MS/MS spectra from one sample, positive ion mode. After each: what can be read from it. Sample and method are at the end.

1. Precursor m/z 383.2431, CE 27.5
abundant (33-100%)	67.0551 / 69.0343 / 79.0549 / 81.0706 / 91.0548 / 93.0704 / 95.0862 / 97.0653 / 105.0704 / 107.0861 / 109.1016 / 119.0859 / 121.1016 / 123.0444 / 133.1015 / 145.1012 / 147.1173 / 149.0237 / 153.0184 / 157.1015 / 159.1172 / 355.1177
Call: Likely formula C21H34O6 ([M+H]+, ion C21H35O6+).
Assigned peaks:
m/z 159.1172 C12H15+
m/z 157.1015 C12H13+
m/z 153.0184 C7H5O4+
m/z 149.0237 C8H5O3+
m/z 147.1173 C11H15+
m/z 145.1012 C11H13+
m/z 133.1015 C10H13+
m/z 123.0444 C7H7O2+
m/z 121.1016 C9H13+
m/z 119.0859 C9H11+
m/z 109.1016 C8H13+
m/z 107.0861 C8H11+
m/z 105.0704 C8H9+
m/z 97.0653 C6H9O+
m/z 95.0862 C7H11+
m/z 93.0704 C7H9+
m/z 91.0548 C7H7+
m/z 81.0706 C6H9+
m/z 79.0549 C6H7+
m/z 69.0343 C4H5O+
m/z 67.0551 C5H7+

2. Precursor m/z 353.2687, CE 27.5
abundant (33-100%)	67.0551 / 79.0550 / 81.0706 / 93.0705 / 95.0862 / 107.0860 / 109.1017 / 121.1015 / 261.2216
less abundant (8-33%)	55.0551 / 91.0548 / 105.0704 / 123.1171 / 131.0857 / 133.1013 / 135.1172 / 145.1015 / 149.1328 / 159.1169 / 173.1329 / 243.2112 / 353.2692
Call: Tentatively the lipid MG 18:3 (C21H36O4, [M+H]+).
Assigned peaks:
m/z 353.2692 precursor
m/z 261.2216 C18H29O+ (loss of C3H8O3)
m/z 243.2112 C18H27+ (loss of C3H10O4)
m/z 173.1329 C13H17+ (loss of C8H20O4)
m/z 159.1169 C12H15+ (loss of C9H22O4)
m/z 149.1328 C11H17+
m/z 145.1015 C11H13+
m/z 135.1172 C10H15+
m/z 133.1013 C10H13+
m/z 131.0857 C10H11+
m/z 123.1171 C9H15+
m/z 121.1015 C9H13+
m/z 109.1017 C8H13+
m/z 107.0860 C8H11+
m/z 105.0704 C8H9+
m/z 95.0862 C7H11+
m/z 93.0705 C7H9+
m/z 91.0548 C7H7+
m/z 81.0706 C6H9+
m/z 79.0550 C6H7+
m/z 67.0551 C5H7+
m/z 55.0551 C4H7+

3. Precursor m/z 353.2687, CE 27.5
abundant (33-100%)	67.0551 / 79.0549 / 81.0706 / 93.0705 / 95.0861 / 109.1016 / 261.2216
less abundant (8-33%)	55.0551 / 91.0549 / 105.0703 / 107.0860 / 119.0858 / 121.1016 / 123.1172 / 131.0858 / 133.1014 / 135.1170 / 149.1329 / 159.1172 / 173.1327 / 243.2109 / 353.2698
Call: Tentatively the lipid MG 18:3 (C21H36O4, [M+H]+).
Assigned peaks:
m/z 353.2698 precursor
m/z 261.2216 C18H29O+ (loss of C3H8O3)
m/z 243.2109 C18H27+ (loss of C3H10O4)
m/z 173.1327 C13H17+ (loss of C8H20O4)
m/z 159.1172 C12H15+ (loss of C9H22O4)
m/z 149.1329 C11H17+
m/z 135.1170 C10H15+
m/z 133.1014 C10H13+
m/z 131.0858 C10H11+
m/z 123.1172 C9H15+
m/z 121.1016 C9H13+
m/z 119.0858 C9H11+
m/z 109.1016 C8H13+
m/z 107.0860 C8H11+
m/z 105.0703 C8H9+
m/z 95.0861 C7H11+
m/z 93.0705 C7H9+
m/z 91.0549 C7H7+
m/z 81.0706 C6H9+
m/z 79.0549 C6H7+
m/z 67.0551 C5H7+
m/z 55.0551 C4H7+

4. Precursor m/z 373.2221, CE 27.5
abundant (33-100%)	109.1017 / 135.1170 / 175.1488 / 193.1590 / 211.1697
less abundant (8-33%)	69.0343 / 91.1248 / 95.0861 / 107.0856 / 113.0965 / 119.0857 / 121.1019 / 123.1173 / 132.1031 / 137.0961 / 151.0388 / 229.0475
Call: Likely formula C19H32O7 ([M+H]+, ion C19H33O7+). Class: Fatty Acyls.
Ranked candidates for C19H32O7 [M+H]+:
CC1=CC(=O)CC(C)(C)C1CCC(C)OC1OC(CO)C(O)C(O)C1O: 0.12
other: 0.88
Assigned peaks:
m/z 211.1697 C13H23O2+ (loss of C6H10O5)
m/z 193.1590 C13H21O+ (loss of C6H12O6)
m/z 175.1488 C13H19+ (loss of C6H14O7)
m/z 151.0388 C8H7O3+
m/z 137.0961 C9H13O+
m/z 135.1170 C10H15+
m/z 123.1173 C9H15+
m/z 121.1019 C9H13+
m/z 119.0857 C9H11+
m/z 113.0965 C7H13O+
m/z 109.1017 C8H13+
m/z 107.0856 C8H11+
m/z 95.0861 C7H11+
m/z 69.0343 C4H5O+

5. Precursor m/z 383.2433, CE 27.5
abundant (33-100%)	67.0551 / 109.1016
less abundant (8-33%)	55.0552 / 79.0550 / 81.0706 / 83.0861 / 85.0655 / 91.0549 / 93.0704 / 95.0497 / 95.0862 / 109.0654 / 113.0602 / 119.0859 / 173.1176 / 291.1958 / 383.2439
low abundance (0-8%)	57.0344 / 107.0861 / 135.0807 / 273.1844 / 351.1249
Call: Small ions: 173.1176 C9H17O3+, 135.0807 C9H11O+, 119.0859 C9H11+, 113.0602 C6H9O2+, 109.1016 C8H13+, 109.0654 C7H9O+, 107.0861 C8H11+, 95.0862 C7H11+, 95.0497 C6H7O+, 93.0704 C7H9+, 91.0549 C7H7+, 85.0655 C5H9O+, 83.0861 C6H11+. No confident formula. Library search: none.

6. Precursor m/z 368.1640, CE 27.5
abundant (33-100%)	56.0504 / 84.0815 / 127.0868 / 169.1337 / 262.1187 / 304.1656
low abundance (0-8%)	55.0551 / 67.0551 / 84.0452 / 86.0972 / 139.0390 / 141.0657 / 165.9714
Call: Ion formula probably C17H26N3O4S+.
Assigned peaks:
m/z 304.1656 C16H22N3O3+ (loss of CH4OS)
m/z 262.1187 C13H16N3O3+ (loss of C4H10OS)
m/z 169.1337 C9H17N2O+ (loss of C8H9NO3S)
m/z 127.0868 C6H11N2O+
m/z 86.0972 C5H12N+
m/z 84.0815 C5H10N+
m/z 84.0452 C4H6NO+
m/z 56.0504 C3H6N+
m/z 55.0551 C4H7+

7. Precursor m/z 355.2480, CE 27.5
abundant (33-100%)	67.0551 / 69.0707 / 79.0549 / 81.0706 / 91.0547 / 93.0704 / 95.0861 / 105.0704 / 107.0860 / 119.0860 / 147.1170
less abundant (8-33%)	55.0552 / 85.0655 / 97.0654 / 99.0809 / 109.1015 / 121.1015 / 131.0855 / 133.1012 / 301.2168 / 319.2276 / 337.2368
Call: Ion formula probably C20H35O5+. This spectrum alone may not be enough to confirm it.
Assigned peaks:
m/z 337.2368 C20H33O4+ (loss of H2O)
m/z 319.2276 C20H31O3+ (loss of 2 H2O)
m/z 301.2168 C20H29O2+ (loss of 3 H2O)
m/z 147.1170 C11H15+
m/z 133.1012 C10H13+
m/z 131.0855 C10H11+
m/z 121.1015 C9H13+
m/z 119.0860 C9H11+
m/z 109.1015 C8H13+
m/z 107.0860 C8H11+
m/z 105.0704 C8H9+
m/z 99.0809 C6H11O+
m/z 97.0654 C6H9O+
m/z 95.0861 C7H11+
m/z 93.0704 C7H9+
m/z 91.0547 C7H7+
m/z 85.0655 C5H9O+
m/z 81.0706 C6H9+
m/z 79.0549 C6H7+
m/z 69.0707 C5H9+
m/z 67.0551 C5H7+
m/z 55.0552 C4H7+

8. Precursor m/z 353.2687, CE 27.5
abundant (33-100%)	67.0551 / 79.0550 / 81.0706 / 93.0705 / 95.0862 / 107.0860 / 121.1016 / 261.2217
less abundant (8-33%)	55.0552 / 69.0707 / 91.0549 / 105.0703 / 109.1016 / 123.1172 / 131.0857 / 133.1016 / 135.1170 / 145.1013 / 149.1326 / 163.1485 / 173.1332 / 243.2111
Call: Tentatively the lipid MG 18:3 (C21H36O4, [M+H]+).
Assigned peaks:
m/z 261.2217 C18H29O+ (loss of C3H8O3)
m/z 243.2111 C18H27+ (loss of C3H10O4)
m/z 173.1332 C13H17+ (loss of C8H20O4)
m/z 163.1485 C12H19+ (loss of C9H18O4)
m/z 149.1326 C11H17+
m/z 145.1013 C11H13+
m/z 135.1170 C10H15+
m/z 133.1016 C10H13+
m/z 131.0857 C10H11+
m/z 123.1172 C9H15+
m/z 121.1016 C9H13+
m/z 109.1016 C8H13+
m/z 107.0860 C8H11+
m/z 105.0703 C8H9+
m/z 95.0862 C7H11+
m/z 93.0705 C7H9+
m/z 91.0549 C7H7+
m/z 81.0706 C6H9+
m/z 79.0550 C6H7+
m/z 69.0707 C5H9+
m/z 67.0551 C5H7+
m/z 55.0552 C4H7+

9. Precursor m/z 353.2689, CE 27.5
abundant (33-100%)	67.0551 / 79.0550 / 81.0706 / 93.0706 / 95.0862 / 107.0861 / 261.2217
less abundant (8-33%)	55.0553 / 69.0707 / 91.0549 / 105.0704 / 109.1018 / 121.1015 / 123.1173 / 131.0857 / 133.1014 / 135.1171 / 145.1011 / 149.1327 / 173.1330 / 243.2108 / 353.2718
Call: Tentatively the lipid MG 18:3 (C21H36O4, [M+H]+).
Assigned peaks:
m/z 353.2718 precursor
m/z 261.2217 C18H29O+ (loss of C3H8O3)
m/z 243.2108 C18H27+ (loss of C3H10O4)
m/z 173.1330 C13H17+ (loss of C8H20O4)
m/z 149.1327 C11H17+
m/z 145.1011 C11H13+
m/z 135.1171 C10H15+
m/z 133.1014 C10H13+
m/z 131.0857 C10H11+
m/z 123.1173 C9H15+
m/z 121.1015 C9H13+
m/z 109.1018 C8H13+
m/z 107.0861 C8H11+
m/z 105.0704 C8H9+
m/z 95.0862 C7H11+
m/z 93.0706 C7H9+
m/z 91.0549 C7H7+
m/z 81.0706 C6H9+
m/z 79.0550 C6H7+
m/z 69.0707 C5H9+
m/z 67.0551 C5H7+
m/z 55.0553 C4H7+

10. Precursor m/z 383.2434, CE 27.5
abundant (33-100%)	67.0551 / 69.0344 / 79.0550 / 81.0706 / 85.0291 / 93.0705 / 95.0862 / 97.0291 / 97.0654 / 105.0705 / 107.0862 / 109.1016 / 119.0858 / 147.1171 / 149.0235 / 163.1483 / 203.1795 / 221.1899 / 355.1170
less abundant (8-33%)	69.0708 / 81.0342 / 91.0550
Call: Likely formula C21H34O6 ([M+H]+, ion C21H35O6+).
Assigned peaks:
m/z 221.1899 C15H25O+ (loss of C6H10O5)
m/z 203.1795 C15H23+ (loss of C6H12O6)
m/z 163.1483 C12H19+
m/z 149.0235 C8H5O3+
m/z 147.1171 C11H15+
m/z 119.0858 C9H11+
m/z 109.1016 C8H13+
m/z 107.0862 C8H11+
m/z 105.0705 C8H9+
m/z 97.0654 C6H9O+
m/z 97.0291 C5H5O2+
m/z 95.0862 C7H11+
m/z 93.0705 C7H9+
m/z 91.0550 C7H7+
m/z 85.0291 C4H5O2+
m/z 81.0706 C6H9+
m/z 81.0342 C5H5O+
m/z 79.0550 C6H7+
m/z 69.0708 C5H9+
m/z 69.0344 C4H5O+
m/z 67.0551 C5H7+

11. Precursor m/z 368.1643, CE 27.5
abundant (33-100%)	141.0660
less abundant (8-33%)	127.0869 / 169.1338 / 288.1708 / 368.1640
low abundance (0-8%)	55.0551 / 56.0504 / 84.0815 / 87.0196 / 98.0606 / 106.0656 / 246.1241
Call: Small ions: 169.1338 C9H17N2O+, 141.0660 C6H9N2O2+, 127.0869 C6H11N2O+, 106.0656 C7H8N+, 98.0606 C5H8NO+. Tentative formulas, best first: C17H26N3O4S+, score 0.32. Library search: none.

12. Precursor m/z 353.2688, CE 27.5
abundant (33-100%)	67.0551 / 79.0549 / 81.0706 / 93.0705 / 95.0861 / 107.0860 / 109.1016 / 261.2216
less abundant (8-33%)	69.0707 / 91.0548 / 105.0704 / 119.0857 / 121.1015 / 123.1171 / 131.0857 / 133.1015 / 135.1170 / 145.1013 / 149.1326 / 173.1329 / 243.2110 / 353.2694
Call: Tentatively the lipid MG 18:3 (C21H36O4, [M+H]+).
Assigned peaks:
m/z 353.2694 precursor
m/z 261.2216 C18H29O+ (loss of C3H8O3)
m/z 243.2110 C18H27+ (loss of C3H10O4)
m/z 173.1329 C13H17+ (loss of C8H20O4)
m/z 149.1326 C11H17+
m/z 145.1013 C11H13+
m/z 135.1170 C10H15+
m/z 133.1015 C10H13+
m/z 131.0857 C10H11+
m/z 123.1171 C9H15+
m/z 121.1015 C9H13+
m/z 119.0857 C9H11+
m/z 109.1016 C8H13+
m/z 107.0860 C8H11+
m/z 105.0704 C8H9+
m/z 95.0861 C7H11+
m/z 93.0705 C7H9+
m/z 91.0548 C7H7+
m/z 81.0706 C6H9+
m/z 79.0549 C6H7+
m/z 69.0707 C5H9+
m/z 67.0551 C5H7+

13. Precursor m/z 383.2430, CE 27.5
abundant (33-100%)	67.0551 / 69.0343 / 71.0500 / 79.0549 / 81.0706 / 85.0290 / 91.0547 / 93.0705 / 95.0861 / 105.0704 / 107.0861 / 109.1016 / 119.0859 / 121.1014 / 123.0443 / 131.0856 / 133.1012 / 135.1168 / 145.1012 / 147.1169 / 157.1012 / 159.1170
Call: Likely formula C21H34O6 ([M+H]+, ion C21H35O6+). Class: Prenol lipids.
Assigned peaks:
m/z 159.1170 C12H15+
m/z 157.1012 C12H13+
m/z 147.1169 C11H15+
m/z 145.1012 C11H13+
m/z 135.1168 C10H15+
m/z 133.1012 C10H13+
m/z 131.0856 C10H11+
m/z 123.0443 C7H7O2+
m/z 121.1014 C9H13+
m/z 119.0859 C9H11+
m/z 109.1016 C8H13+
m/z 107.0861 C8H11+
m/z 105.0704 C8H9+
m/z 95.0861 C7H11+
m/z 93.0705 C7H9+
m/z 91.0547 C7H7+
m/z 85.0290 C4H5O2+
m/z 81.0706 C6H9+
m/z 79.0549 C6H7+
m/z 71.0500 C4H7O+
m/z 69.0343 C4H5O+
m/z 67.0551 C5H7+

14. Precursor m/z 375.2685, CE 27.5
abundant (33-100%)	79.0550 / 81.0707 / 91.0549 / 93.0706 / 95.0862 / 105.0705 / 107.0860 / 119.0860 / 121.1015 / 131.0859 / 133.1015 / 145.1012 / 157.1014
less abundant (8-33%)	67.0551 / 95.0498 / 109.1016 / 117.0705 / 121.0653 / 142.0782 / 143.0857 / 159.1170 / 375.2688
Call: Ion formula probably C27H35O+.
Ranked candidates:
3-hydroxy-10'-apo-alpha-carotenal, CC(C=CC=O)=CC=CC=C(C)C=CC=C(C)C=CC1C(C)=CC(O)CC1(C)C as [M+H-H2O]+: 0.13
CC(C=CC=O)=CC=CC=C(C)C=CC=C(C)C=CC1C(C)=CC=CC1(C)C as [M+H]+ (in silico): 0.09
other: 0.78
Assigned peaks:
m/z 375.2688 precursor
m/z 159.1170 C12H15+
m/z 157.1014 C12H13+
m/z 145.1012 C11H13+
m/z 143.0857 C11H11+
m/z 142.0782 C11H10+•
m/z 133.1015 C10H13+
m/z 131.0859 C10H11+
m/z 121.1015 C9H13+
m/z 121.0653 C8H9O+
m/z 119.0860 C9H11+
m/z 117.0705 C9H9+
m/z 109.1016 C8H13+
m/z 107.0860 C8H11+
m/z 105.0705 C8H9+
m/z 95.0862 C7H11+
m/z 95.0498 C6H7O+
m/z 93.0706 C7H9+
m/z 91.0549 C7H7+
m/z 81.0707 C6H9+
m/z 79.0550 C6H7+
m/z 67.0551 C5H7+

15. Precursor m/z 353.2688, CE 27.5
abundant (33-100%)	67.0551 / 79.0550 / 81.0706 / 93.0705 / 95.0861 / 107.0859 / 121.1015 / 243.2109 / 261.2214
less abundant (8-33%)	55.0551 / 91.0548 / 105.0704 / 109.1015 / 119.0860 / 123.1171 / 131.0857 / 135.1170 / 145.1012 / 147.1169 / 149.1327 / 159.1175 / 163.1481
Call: Tentatively the lipid MG 18:3 (C21H36O4, [M+H]+).
Assigned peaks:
m/z 261.2214 C18H29O+ (loss of C3H8O3)
m/z 243.2109 C18H27+ (loss of C3H10O4)
m/z 163.1481 C12H19+ (loss of C9H18O4)
m/z 159.1175 C12H15+ (loss of C9H22O4)
m/z 149.1327 C11H17+
m/z 147.1169 C11H15+
m/z 145.1012 C11H13+
m/z 135.1170 C10H15+
m/z 131.0857 C10H11+
m/z 123.1171 C9H15+
m/z 121.1015 C9H13+
m/z 119.0860 C9H11+
m/z 109.1015 C8H13+
m/z 107.0859 C8H11+
m/z 105.0704 C8H9+
m/z 95.0861 C7H11+
m/z 93.0705 C7H9+
m/z 91.0548 C7H7+
m/z 81.0706 C6H9+
m/z 79.0550 C6H7+
m/z 67.0551 C5H7+
m/z 55.0551 C4H7+

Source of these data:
Organism listed for the study: Saraca dives
MS platform: Q Exactive
Dataset: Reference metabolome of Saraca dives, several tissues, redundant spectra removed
